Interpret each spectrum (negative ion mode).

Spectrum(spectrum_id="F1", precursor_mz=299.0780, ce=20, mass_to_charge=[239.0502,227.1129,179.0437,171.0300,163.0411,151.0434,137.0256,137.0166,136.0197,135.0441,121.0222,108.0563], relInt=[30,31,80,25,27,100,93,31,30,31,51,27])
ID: Best ion formula, uncertain: C13H15O8-. Much of the strong signal is not assigned to this ion. RT 0.2 min.

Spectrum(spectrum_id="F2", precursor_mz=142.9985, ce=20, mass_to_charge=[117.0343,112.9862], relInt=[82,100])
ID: Best ion formula, uncertain: C5H3O5-. A better scan would help confirm this. RT 0.3 min.

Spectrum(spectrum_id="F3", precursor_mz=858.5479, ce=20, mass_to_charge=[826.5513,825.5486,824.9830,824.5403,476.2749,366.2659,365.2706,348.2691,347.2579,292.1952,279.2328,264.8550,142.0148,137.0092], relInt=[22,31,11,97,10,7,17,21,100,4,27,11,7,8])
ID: Best ion formula, uncertain: C45H81NO12P-. A better scan would help confirm this. RT 3.1 min.

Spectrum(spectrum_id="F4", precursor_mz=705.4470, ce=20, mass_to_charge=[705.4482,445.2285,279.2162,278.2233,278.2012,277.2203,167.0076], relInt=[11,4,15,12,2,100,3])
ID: Composition C40H66O8P-; not identified further. A better scan would help confirm this. Much of the strong signal is not assigned to this ion. RT 3.5 min.

Spectrum(spectrum_id="F5", precursor_mz=995.5909, ce=20, mass_to_charge=[936.5878,935.5668,675.3682,657.3632,657.3264,639.3369,415.1402,399.1652,398.1249,397.1317,379.1362,277.2260,277.2077,236.0755], relInt=[14,12,38,30,26,13,17,43,12,100,16,50,48,20], label=["","C51H84O13P- (C2H4O2 lost)","C37H56O9P-","","","","","C19H27O9-","","C22H21O7-","","","",""])
ID: Probably PI 42:7, C51H85O13P, as [M+CH3COO]-. A better scan would help confirm this. (p = 0.73). RT 3.5 min.

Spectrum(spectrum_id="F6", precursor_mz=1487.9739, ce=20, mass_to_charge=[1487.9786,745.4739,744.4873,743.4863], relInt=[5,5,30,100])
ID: Composition C80H145O20P2-; not identified further. This ion alone may not settle the call. Much of the strong signal is not assigned to this ion. RT 3.7 min.

Spectrum(spectrum_id="F7", precursor_mz=740.5251, ce=20, mass_to_charge=[740.5231,481.2980,480.3102,284.2658,283.2650,279.2329,278.2217,277.2169,255.2298,196.0364,140.0155], relInt=[38,3,7,11,37,21,15,100,5,2,4], label=["C41H75NO8P- (precursor)","","C23H47NO7P-","","C18H35O2-","C18H31O2-","","C18H29O2-","","",""])
ID: A weak lead: PE 36:3, C41H76NO8P, [M-H]-. (p = 0.50). RT 4.4 min.

Spectrum(spectrum_id="F8", precursor_mz=804.5821, ce=20, mass_to_charge=[746.5755,746.5327,745.5576,744.5552,732.6752,488.2951,321.2804,282.2501,281.2474,281.2267,280.2311,255.2433,255.2249,224.0745], relInt=[9,7,39,75,17,8,6,22,100,17,12,26,21,11], label=["C42H81ClNO7- (C2H2O2 lost)","C41H77ClNO8- (C3H6O lost)","","C42H79ClNO7- (C2H4O2 lost)","","","C21H37O2-","","C18H33O2-","C21H29-","","","",""])
ID: C44H83ClNO9-; most likely C44H83NO9 as [M+Cl]-. No structure assigned. A better scan would help confirm this. (p = 0.90). RT 4.5 min.

Spectrum(spectrum_id="F9", precursor_mz=439.4156, ce=20, mass_to_charge=[439.4181,421.3918,395.4253,394.4141,393.4086,391.3904,209.7889], relInt=[99,2,4,25,100,3,3], label=["C28H55O3- (precursor)","","","","C27H53O- (CH2O2 lost)","",""])
ID: Composition C28H55O3-; not identified further. A better scan would help confirm this. (p = 0.91). RT 4.9 min.

Spectrum(spectrum_id="F10", precursor_mz=888.6819, ce=20, mass_to_charge=[845.7068,844.6744,843.7027,842.6743,800.4803,682.6414,681.6140,662.6475,552.1754,541.2109,526.2073,465.1724,439.3983,438.3963], relInt=[5,5,7,100,5,4,6,12,50,30,9,6,6,4], label=["","","","C48H92NO10- (CH2O2 lost)","","","","C43H84NO3-","","","","","","C27H52NO3-"])
ID: Best ion formula, uncertain: C49H94NO12-. Likely class: Sphingolipids. (p = 0.80). RT 5.3 min.

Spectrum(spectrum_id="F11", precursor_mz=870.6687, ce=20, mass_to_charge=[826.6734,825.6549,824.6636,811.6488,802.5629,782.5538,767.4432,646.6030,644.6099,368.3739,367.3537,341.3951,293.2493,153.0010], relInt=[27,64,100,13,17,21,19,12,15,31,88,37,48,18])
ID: Best ion formula, uncertain: C49H92NO11-. Much of the strong signal is not assigned to this ion. RT 5.5 min.

Spectrum(spectrum_id="F12", precursor_mz=798.6052, ce=20, mass_to_charge=[798.6014,536.3707,381.3590,340.3314,339.3306,339.3095,280.2367,280.2084,279.2350,278.2285,140.0111], relInt=[56,3,3,9,55,22,21,6,100,2,3], label=["C45H85NO8P- (precursor)","","","","","","","C20H26N-","","",""])
ID: C45H85NO8P-; most likely C45H86NO8P as [M-H]-. No structure assigned. A better scan would help confirm this. (p = 0.93). RT 5.5 min.

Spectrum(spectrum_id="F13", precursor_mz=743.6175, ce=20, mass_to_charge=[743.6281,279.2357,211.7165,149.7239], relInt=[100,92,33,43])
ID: Best ion formula, uncertain: C47H83O6-. A better scan would help confirm this. RT 5.7 min.

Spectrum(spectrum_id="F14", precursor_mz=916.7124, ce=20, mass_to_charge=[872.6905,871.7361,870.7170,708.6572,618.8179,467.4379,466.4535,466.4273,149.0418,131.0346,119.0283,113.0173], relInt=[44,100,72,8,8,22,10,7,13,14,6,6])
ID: Best ion formula, uncertain: C51H98NO12-. A better scan would help confirm this. RT 5.8 min.

Spectrum(spectrum_id="F15", precursor_mz=559.4725, ce=20, mass_to_charge=[559.4721,552.3617,517.4893,516.4911,515.4847,476.4568,475.4562,474.4590,473.4843,473.4565,451.4591,151.0085,125.0245,122.0382], relInt=[100,1,3,14,32,3,5,2,2,2,1,1,2,1], label=["C36H63O4- (precursor)","","","","C35H63O2- (CO2 lost)","","","","","","","","C6H5O3-",""])
ID: Best ion formula, uncertain: C36H63O4-. A better scan would help confirm this. (p = 0.70). RT 6.1 min.

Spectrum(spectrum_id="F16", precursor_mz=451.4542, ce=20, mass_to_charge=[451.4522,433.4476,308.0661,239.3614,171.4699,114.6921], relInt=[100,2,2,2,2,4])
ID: Composition C30H59O2-; not identified further. A better scan would help confirm this. RT 6.3 min.

Spectrum(spectrum_id="F17", precursor_mz=587.5049, ce=20, mass_to_charge=[587.5045,570.5097,545.5304,544.5208,543.5161,519.5237,504.5035,504.4704,503.4979,503.4734,501.5016,405.3553,151.0058,125.0229], relInt=[100,1,3,17,20,1,2,1,2,1,3,1,1,1], label=["C38H67O4- (precursor)","","","","C37H67O2- (CO2 lost)","","","","","","C35H65O- (C3H2O3 lost)","","",""])
ID: C38H67O4-; most likely C38H68O4 as [M-H]-. No structure assigned. A better scan would help confirm this. (p = 0.89). RT 6.6 min.

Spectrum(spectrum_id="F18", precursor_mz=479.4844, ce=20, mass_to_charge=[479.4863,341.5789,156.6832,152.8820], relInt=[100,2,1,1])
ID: Best ion formula, uncertain: C32H63O2-. A better scan would help confirm this. RT 6.8 min.

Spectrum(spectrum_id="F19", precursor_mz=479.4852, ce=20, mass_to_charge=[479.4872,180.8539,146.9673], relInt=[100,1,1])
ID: Best ion formula, uncertain: C32H63O2-. A better scan would help confirm this. RT 6.9 min.

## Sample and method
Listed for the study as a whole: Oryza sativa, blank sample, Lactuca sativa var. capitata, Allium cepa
Acquired on: Waters Xevo G2 Q-Tof
Run details: growth med: soil (promix and vermiculite); organism: Luffa aegyptiaca; cultivar: Futohetima
Title: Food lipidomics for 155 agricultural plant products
